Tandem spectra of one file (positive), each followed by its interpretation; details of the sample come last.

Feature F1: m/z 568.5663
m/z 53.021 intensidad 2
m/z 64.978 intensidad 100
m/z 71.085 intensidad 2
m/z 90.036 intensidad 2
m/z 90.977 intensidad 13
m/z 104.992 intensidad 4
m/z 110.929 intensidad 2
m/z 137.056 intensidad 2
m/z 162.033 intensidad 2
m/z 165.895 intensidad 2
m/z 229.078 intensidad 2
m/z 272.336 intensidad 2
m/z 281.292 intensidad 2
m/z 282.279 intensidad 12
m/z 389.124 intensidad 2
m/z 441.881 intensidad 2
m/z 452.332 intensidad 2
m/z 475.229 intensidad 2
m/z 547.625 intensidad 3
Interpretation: Tentative composition C36H74NO3+. Much of the strong signal is not assigned to this ion.

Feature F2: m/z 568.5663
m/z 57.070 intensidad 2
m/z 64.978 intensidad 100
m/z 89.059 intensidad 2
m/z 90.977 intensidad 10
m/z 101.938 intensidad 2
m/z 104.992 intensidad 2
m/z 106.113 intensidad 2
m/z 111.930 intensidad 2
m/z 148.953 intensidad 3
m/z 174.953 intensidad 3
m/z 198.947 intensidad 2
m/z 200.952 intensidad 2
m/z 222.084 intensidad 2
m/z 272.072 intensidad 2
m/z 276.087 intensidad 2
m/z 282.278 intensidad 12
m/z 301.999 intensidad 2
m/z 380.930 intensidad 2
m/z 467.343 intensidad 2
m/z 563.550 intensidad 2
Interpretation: Tentative composition C36H74NO3+. Much of the strong signal is not assigned to this ion.

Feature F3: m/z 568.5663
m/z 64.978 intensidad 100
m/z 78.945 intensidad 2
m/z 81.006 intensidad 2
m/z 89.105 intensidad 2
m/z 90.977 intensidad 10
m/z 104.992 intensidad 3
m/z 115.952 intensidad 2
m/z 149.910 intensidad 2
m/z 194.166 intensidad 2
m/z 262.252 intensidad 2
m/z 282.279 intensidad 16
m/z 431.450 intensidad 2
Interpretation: Tentative composition C36H74NO3+. Much of the strong signal is not assigned to this ion.

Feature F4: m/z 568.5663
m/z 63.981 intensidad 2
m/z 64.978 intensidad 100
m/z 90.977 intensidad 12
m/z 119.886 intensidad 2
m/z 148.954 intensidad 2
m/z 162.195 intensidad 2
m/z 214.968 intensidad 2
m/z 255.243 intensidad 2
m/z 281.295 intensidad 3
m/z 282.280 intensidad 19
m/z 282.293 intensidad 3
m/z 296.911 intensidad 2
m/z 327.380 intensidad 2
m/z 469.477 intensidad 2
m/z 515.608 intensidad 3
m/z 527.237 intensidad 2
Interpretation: Tentative composition C36H74NO3+. Much of the strong signal is not assigned to this ion.

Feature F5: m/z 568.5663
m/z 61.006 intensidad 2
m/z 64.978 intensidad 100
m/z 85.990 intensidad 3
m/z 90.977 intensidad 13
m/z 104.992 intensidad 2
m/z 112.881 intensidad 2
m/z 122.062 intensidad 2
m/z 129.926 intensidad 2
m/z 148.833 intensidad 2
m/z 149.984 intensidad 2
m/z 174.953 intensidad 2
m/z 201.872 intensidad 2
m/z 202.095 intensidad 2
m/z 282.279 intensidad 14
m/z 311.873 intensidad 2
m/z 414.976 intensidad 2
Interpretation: Tentative composition C36H74NO3+. Much of the strong signal is not assigned to this ion.

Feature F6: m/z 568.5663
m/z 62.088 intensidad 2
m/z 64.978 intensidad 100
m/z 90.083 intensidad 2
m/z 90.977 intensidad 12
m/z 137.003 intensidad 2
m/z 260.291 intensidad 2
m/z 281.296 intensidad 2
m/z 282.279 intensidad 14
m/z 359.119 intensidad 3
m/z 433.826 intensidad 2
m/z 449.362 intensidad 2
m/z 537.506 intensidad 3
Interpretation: Tentative composition C36H74NO3+. Much of the strong signal is not assigned to this ion.

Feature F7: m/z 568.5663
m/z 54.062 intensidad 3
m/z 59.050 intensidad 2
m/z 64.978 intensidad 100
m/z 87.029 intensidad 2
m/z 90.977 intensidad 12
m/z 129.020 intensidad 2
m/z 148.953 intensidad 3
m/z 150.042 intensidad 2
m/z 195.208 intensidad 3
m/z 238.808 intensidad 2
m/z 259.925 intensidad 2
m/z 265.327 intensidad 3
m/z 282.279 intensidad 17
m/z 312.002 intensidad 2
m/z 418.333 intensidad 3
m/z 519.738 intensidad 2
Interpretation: Tentative composition C36H74NO3+. Much of the strong signal is not assigned to this ion.

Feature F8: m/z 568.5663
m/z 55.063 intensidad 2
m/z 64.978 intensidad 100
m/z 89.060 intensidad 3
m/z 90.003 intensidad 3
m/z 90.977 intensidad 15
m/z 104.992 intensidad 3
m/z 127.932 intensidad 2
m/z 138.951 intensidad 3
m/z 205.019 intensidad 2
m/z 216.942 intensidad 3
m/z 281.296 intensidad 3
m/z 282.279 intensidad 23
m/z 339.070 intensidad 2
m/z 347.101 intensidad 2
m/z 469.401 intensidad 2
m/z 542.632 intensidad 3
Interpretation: Tentative composition C36H74NO3+. Much of the strong signal is not assigned to this ion.

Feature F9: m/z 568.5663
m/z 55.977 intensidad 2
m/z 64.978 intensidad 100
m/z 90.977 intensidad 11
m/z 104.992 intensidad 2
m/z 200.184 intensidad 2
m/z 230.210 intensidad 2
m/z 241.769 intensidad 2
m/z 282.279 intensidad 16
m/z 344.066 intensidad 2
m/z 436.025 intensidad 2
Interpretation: Tentative composition C36H74NO3+. Much of the strong signal is not assigned to this ion.

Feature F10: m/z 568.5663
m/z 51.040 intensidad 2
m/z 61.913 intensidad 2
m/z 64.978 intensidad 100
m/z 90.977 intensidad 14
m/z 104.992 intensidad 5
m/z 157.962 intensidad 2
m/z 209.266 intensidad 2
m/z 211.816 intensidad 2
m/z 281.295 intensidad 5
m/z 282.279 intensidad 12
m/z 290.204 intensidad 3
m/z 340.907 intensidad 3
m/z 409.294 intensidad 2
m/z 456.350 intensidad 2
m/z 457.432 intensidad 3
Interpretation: Tentative composition C36H74NO3+. Much of the strong signal is not assigned to this ion.

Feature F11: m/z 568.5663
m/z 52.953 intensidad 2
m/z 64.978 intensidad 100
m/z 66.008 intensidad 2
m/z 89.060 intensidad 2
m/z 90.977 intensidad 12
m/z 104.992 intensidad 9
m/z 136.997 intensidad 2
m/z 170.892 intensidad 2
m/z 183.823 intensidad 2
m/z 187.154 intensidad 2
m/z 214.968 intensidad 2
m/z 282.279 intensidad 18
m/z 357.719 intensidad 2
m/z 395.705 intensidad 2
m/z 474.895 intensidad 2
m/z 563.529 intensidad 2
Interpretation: Tentative composition C36H74NO3+. Much of the strong signal is not assigned to this ion.

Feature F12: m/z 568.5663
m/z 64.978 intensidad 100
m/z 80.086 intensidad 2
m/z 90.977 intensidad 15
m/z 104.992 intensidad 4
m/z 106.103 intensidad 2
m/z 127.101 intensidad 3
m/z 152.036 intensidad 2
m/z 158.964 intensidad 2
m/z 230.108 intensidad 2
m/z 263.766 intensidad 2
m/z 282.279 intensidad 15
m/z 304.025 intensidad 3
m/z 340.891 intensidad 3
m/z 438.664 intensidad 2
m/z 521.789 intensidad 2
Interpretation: Tentative composition C36H74NO3+. Much of the strong signal is not assigned to this ion.

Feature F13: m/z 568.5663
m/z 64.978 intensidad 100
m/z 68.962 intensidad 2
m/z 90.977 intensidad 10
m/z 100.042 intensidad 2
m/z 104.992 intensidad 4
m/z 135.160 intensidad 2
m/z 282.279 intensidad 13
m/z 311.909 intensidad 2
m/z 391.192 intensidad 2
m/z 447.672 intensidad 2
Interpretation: Tentative composition C36H74NO3+. Much of the strong signal is not assigned to this ion.

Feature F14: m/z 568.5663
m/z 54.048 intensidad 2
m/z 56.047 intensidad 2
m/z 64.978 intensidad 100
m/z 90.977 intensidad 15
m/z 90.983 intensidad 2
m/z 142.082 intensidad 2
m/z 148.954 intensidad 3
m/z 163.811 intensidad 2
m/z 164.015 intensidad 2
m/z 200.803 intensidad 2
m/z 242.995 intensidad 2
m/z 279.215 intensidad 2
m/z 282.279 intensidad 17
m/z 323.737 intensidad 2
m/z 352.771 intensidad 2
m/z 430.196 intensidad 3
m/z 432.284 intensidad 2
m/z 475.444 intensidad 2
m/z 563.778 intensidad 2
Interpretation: Tentative composition C36H74NO3+. Much of the strong signal is not assigned to this ion.

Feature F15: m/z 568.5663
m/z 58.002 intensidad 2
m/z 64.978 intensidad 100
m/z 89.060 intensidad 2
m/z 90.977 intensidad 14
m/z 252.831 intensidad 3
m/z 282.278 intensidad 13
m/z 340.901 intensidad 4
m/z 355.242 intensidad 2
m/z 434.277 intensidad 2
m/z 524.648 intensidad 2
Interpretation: Tentative composition C36H74NO3+. Much of the strong signal is not assigned to this ion.

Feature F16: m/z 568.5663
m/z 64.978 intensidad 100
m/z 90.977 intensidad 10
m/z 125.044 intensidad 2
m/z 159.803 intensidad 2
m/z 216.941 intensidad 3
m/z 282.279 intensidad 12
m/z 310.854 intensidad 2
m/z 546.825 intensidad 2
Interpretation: Tentative composition C36H74NO3+. Much of the strong signal is not assigned to this ion.

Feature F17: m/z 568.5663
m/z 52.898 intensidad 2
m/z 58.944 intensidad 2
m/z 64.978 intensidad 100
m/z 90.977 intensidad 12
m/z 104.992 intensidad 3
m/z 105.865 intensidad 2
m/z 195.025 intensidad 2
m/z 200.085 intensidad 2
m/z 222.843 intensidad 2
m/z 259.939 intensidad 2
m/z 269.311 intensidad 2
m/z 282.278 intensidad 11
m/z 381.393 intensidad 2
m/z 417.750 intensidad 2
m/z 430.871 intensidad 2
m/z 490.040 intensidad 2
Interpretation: Tentative composition C36H74NO3+. Much of the strong signal is not assigned to this ion.

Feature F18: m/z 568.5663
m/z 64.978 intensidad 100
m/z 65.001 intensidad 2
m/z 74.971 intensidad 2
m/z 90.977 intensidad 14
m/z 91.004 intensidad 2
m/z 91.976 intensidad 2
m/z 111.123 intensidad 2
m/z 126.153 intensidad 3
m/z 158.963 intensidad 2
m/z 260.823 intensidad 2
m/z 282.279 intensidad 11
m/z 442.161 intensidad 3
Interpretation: Tentative composition C36H74NO3+. Much of the strong signal is not assigned to this ion.

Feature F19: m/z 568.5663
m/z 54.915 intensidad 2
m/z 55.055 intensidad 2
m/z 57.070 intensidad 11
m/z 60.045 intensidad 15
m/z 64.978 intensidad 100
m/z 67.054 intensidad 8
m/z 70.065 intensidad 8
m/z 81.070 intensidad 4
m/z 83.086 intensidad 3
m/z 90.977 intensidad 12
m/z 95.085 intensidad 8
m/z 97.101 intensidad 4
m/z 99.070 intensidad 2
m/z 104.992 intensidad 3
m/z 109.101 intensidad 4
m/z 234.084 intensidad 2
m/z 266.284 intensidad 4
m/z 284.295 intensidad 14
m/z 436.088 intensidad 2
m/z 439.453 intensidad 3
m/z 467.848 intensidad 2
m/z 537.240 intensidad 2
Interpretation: Ion formula C36H74NO3+; adduct and structure open. Much of the strong signal is not assigned to this ion.

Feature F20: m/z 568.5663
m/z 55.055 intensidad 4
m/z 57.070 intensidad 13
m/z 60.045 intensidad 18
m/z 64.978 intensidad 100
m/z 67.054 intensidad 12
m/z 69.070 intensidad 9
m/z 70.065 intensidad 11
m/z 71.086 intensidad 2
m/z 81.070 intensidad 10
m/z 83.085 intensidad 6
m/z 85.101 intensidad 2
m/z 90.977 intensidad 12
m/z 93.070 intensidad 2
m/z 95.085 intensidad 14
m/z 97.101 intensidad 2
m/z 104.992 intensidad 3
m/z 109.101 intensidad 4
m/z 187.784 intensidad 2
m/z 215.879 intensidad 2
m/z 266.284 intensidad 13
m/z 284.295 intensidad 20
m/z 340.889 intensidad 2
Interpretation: Ion formula C36H74NO3+; adduct and structure open. Much of the strong signal is not assigned to this ion.

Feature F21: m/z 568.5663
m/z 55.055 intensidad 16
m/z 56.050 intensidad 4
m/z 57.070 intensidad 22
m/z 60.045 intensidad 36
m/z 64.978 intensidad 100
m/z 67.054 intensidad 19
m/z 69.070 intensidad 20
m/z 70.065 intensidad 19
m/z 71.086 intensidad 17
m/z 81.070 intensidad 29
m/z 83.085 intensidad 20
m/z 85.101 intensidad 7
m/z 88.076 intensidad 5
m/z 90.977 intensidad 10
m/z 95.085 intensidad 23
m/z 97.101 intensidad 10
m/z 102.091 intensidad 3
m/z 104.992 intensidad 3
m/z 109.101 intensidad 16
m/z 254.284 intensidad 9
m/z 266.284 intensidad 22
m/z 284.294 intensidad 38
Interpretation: Ion formula C36H74NO3+; adduct and structure open. Likely class: Sphingolipids. Confidence 1.00.
Peak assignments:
- 55.055 C4H7+
- 57.070 C4H9+
- 60.045 C2H6NO+
- 67.054 C5H7+
- 69.070 C5H9+
- 70.065 C4H8N+
- 71.086 C5H11+
- 81.070 C6H9+
- 83.085 C6H11+
- 85.101 C6H13+
- 88.076 C4H10NO+
- 95.085 C7H11+
- 97.101 C7H13+
- 109.101 C8H13+
- 254.284 C17H36N+
- 266.284 C18H36N+
- 284.294 C18H38NO+

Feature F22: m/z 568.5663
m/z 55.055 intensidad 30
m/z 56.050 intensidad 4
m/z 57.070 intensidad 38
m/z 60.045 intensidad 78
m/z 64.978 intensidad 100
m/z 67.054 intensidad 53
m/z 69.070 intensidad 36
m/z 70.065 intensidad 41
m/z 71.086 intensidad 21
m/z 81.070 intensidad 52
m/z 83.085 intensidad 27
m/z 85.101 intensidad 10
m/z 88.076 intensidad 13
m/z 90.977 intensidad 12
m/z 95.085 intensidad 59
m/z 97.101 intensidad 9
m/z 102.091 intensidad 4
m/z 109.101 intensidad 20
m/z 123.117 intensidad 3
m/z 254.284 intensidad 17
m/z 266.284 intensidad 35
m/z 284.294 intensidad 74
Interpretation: Ion formula C36H74NO3+; adduct and structure open. Likely class: Sphingolipids. Confidence 1.00.
Peak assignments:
- 55.055 C4H7+
- 56.050 C3H6N+
- 57.070 C4H9+
- 60.045 C2H6NO+
- 67.054 C5H7+
- 69.070 C5H9+
- 70.065 C4H8N+
- 71.086 C5H11+
- 81.070 C6H9+
- 83.085 C6H11+
- 85.101 C6H13+
- 88.076 C4H10NO+
- 95.085 C7H11+
- 97.101 C7H13+
- 109.101 C8H13+
- 254.284 C17H36N+
- 266.284 C18H36N+
- 284.294 C18H38NO+

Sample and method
MS platform: Q Exactive
Preparation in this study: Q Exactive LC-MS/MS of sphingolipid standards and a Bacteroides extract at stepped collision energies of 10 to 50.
Run type: standard
Method: MS/MS collision energy 50
Material: C18 dihydroceramide d18:0/18:0 standard
Dataset: Analysis of sphingolipids produced by commensal Bacteroides
Accession: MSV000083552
